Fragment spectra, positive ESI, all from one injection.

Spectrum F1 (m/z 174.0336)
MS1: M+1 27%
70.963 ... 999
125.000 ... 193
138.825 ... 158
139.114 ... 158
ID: Reads as inorganic or metal-containing ion. Estimated probability 0.65. RT 1352 s. Energy setting: 20.

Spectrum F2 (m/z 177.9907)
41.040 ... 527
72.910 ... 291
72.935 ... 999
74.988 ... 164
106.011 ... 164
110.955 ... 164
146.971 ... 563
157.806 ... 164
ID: Reads as inorganic or metal-containing ion. Estimated probability 0.65. RT 1350 s. Energy setting: 20.

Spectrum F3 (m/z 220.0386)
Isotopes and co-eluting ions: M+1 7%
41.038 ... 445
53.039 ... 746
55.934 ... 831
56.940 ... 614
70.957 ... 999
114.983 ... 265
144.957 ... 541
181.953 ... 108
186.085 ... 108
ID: Reads as inorganic or metal-containing ion. Estimated probability 0.65. RT 1353 s. Energy setting: 20.

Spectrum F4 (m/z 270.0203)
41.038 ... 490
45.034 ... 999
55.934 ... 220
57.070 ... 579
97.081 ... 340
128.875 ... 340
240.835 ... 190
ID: Formula candidates: C8H9NNaO8+ (score 0.12, explains 54%). Low-mass fragments fit 57.070 C4H9+, 45.034 C2H5O+, 41.038 C3H5+. RT 1345 s. Energy setting: 20.

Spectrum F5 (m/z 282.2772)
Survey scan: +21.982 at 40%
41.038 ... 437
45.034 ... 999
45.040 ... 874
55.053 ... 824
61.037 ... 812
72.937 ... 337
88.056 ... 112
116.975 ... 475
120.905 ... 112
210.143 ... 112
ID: Ion formula C18H36NO+; adduct and structure open. This scan alone may not settle the call. Much of the strong signal is not assigned to this ion. RT 1351 s. Energy setting: 20.

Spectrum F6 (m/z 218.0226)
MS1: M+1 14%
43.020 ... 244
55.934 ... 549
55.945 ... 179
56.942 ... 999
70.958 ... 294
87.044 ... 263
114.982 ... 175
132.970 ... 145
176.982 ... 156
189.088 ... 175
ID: Reads as inorganic or metal-containing ion. Estimated probability 0.65. RT 1350 s. Energy setting: 20.

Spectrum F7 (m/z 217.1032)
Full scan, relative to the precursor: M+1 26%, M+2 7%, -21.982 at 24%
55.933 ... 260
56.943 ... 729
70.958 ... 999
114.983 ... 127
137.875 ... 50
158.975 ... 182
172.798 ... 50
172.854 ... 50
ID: Reads as inorganic or metal-containing ion. Estimated probability 0.80. RT 1348 s. Energy setting: 20.

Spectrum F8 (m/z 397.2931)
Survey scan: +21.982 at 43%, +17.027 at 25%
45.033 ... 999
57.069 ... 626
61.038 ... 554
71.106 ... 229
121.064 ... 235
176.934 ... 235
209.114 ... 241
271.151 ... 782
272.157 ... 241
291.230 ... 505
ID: Low-mass fragments fit 121.064 C8H9O+, 45.033 C2H5O+. RT 1353 s. Energy setting: 20.

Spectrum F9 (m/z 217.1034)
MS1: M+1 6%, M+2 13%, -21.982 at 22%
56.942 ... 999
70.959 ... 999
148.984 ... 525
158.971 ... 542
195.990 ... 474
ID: Reads as inorganic or metal-containing ion. This scan alone may not settle the call. Estimated probability 0.78. RT 1352 s. Energy setting: 20.

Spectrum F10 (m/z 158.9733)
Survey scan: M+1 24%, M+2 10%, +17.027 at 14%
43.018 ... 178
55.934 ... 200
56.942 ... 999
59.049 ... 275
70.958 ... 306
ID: Probably not a sample metabolite as such: iron adduct ion, FeC4H7O3+. Estimated probability 0.92. RT 1345 s. Energy setting: 20.

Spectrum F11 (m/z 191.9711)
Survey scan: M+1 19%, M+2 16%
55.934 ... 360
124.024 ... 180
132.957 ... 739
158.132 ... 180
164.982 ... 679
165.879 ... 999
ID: Reads as inorganic or metal-containing ion. Estimated probability 0.65. RT 1351 s. Energy setting: 20.

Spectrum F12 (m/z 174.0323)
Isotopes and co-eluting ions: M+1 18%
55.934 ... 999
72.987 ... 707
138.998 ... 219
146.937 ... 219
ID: Reads as inorganic or metal-containing ion. Estimated probability 0.65. RT 1347 s. Energy setting: 20.

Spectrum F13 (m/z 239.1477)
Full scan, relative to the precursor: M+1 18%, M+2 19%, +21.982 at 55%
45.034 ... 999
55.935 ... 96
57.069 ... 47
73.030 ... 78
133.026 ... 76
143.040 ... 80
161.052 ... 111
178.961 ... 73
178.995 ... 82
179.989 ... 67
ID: [M+H]+ of C10H22O6; best candidate, uncertain: pentaethylene glycol, OCCOCCOCCOCCOCCO. This scan alone may not settle the call. Estimated probability 0.59. RT 1346 s. Energy setting: 20.
Chance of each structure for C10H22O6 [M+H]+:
pentaethylene glycol, OCCOCCOCCOCCOCCO, p=0.59
something else, p=0.41
Assigned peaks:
m/z 45.034 C2H5O+ loss of C8H18O5
m/z 57.069 C4H9+ loss of C6H14O6

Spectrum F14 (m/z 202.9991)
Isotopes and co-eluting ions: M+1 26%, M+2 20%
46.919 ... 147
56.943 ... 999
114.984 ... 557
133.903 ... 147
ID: Reads as inorganic or metal-containing ion. This scan alone may not settle the call. Estimated probability 0.78. RT 1353 s. Energy setting: 20.

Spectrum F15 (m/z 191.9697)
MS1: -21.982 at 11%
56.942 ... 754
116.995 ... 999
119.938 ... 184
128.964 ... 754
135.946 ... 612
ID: Reads as inorganic or metal-containing ion. Estimated probability 0.65. RT 1348 s. Energy setting: 20.

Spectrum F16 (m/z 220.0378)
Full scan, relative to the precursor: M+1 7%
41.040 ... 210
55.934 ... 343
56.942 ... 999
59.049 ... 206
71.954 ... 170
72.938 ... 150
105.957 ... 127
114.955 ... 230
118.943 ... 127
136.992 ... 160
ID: Reads as inorganic or metal-containing ion. Estimated probability 0.65. RT 1346 s. Energy setting: 20.

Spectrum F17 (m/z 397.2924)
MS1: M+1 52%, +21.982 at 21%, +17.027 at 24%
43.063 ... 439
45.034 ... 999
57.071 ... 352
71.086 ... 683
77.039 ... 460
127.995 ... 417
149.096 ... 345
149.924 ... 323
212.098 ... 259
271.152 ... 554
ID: Low-mass fragments fit 149.096 C10H13O+, 77.039 C6H5+. RT 1352 s. Energy setting: 20.

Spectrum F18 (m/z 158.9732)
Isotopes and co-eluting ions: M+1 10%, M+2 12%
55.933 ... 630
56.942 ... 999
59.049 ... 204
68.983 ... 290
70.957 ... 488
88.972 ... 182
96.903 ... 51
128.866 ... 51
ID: Reads as inorganic or metal-containing ion. Estimated probability 0.80. RT 1349 s. Energy setting: 20.

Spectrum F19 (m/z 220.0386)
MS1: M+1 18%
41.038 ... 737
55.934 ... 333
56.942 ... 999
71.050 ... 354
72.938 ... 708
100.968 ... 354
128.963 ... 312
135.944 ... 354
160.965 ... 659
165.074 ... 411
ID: Reads as inorganic or metal-containing ion. Estimated probability 0.65. RT 1349 s. Energy setting: 20.

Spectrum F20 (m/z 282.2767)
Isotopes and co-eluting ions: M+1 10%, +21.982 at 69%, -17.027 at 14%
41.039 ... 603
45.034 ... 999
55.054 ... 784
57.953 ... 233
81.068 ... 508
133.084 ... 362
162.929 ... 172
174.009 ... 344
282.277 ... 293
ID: Best ion formula, uncertain: C18H36NO+. This scan alone may not settle the call. Estimated probability 0.89. RT 1347 s. Energy setting: 20.
Assigned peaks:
m/z 41.039 C3H5+
m/z 45.034 C2H5O+
m/z 55.054 C4H7+
m/z 282.277 C18H36NO+ precursor

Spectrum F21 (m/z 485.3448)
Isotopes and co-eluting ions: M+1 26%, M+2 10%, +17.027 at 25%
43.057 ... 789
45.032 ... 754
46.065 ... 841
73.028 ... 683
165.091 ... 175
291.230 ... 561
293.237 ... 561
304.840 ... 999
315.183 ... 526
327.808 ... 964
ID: Low-mass fragments fit 73.028 C3H5O2+, 46.065 C2H8N+. RT 1349 s. Energy setting: 20.

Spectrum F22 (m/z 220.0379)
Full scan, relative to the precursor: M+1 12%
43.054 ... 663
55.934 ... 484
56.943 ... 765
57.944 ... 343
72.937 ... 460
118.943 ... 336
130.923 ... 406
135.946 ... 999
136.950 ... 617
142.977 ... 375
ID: Reads as inorganic or metal-containing ion. Estimated probability 0.65. RT 1351 s. Energy setting: 20.

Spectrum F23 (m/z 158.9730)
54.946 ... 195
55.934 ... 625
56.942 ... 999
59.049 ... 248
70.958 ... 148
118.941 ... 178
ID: Reads as inorganic or metal-containing ion. Estimated probability 0.80. RT 1351 s. Energy setting: 20.

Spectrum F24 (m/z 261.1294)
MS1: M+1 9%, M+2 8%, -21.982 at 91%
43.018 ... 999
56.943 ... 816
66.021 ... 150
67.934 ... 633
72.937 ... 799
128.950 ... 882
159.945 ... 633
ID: Ion formula C10H22NaO6+; adduct and structure open. This ion alone may not settle the call. Much of the strong signal is not assigned to this ion. RT 1352 s. Energy setting: 20.

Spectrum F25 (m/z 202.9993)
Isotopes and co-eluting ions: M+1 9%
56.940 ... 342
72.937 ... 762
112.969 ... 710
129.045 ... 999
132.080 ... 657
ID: Reads as inorganic or metal-containing ion. This scan alone may not settle the call. Estimated probability 0.78. RT 1352 s. Energy setting: 20.

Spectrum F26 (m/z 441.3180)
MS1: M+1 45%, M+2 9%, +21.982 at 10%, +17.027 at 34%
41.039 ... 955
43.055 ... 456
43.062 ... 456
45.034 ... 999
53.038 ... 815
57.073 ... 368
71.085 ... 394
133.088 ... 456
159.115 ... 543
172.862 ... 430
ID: Formula candidates: C25H45O6+ (score 0.17, explains 44%). Low-mass fragments fit 71.085 C5H11+, 53.038 C4H5+, 45.034 C2H5O+, 41.039 C3H5+. RT 1349 s. Energy setting: 20.

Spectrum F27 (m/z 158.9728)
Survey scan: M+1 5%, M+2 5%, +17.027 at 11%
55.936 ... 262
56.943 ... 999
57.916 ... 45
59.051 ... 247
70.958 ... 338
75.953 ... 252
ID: Probably not a sample metabolite as such: iron adduct ion, FeC4H7O3+. Estimated probability 0.92. RT 1348 s. Energy setting: 20.

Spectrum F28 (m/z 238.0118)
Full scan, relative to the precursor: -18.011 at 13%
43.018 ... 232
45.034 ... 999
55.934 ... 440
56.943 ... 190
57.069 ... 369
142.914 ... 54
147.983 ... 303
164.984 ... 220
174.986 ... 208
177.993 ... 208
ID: Low-mass fragments fit 45.034 C2H5O+, 43.018 C2H3O+. RT 1345 s. Energy setting: 20.

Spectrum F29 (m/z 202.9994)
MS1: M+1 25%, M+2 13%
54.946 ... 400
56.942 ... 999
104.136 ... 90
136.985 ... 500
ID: Reads as inorganic or metal-containing ion. Estimated probability 0.65. RT 1352 s. Energy setting: 20.

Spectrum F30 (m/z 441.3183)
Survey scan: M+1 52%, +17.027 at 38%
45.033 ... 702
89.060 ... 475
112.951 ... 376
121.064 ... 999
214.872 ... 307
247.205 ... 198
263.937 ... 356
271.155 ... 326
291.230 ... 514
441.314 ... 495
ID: Formula candidates: C25H45O6+ (score 0.18, explains 41%). Low-mass fragments fit 121.064 C8H9O+, 45.033 C2H5O+. RT 1349 s. Energy setting: 20.

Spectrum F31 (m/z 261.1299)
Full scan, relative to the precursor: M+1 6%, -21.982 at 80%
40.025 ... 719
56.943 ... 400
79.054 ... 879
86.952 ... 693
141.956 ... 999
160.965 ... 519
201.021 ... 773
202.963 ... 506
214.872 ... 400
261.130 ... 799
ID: Ion formula C10H22NaO6+; adduct and structure open. This ion alone may not settle the call. Much of the strong signal is not assigned to this ion. RT 1351 s. Energy setting: 20.

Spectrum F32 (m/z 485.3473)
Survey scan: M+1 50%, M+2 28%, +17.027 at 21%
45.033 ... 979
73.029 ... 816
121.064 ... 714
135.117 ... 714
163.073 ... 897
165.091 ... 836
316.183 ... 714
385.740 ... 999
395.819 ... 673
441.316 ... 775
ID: Low-mass fragments fit 165.091 C10H13O2+, 121.064 C8H9O+, 73.029 C3H5O2+, 45.033 C2H5O+. RT 1348 s. Energy setting: 20.

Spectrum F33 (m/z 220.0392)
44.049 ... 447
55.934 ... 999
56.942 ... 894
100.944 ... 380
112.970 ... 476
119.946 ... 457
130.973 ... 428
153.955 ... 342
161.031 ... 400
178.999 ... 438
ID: Reads as inorganic or metal-containing ion. Estimated probability 0.65. RT 1352 s. Energy setting: 20.

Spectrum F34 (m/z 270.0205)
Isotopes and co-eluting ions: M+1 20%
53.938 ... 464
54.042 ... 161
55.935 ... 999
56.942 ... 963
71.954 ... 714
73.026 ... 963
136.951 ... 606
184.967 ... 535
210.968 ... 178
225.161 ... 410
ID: Reads as inorganic or metal-containing ion. Estimated probability 0.65. RT 1348 s. Energy setting: 20.

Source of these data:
Organism or sample type: Homo sapiens
Instrument: Bruker TIMS tof MS
Study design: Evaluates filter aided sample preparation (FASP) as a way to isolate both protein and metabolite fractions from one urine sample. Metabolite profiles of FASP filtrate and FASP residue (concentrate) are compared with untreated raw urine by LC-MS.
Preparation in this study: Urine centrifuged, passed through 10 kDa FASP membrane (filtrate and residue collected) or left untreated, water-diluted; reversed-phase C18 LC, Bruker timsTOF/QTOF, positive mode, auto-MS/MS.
This injection: material: urine; extract: FASP residue (concentrate); chromatography: Reversed phase; Bruker Intensity Solo 1.8 C18-2 (2.1 × 100 mm 1.8 μm 90 Å)
Dataset: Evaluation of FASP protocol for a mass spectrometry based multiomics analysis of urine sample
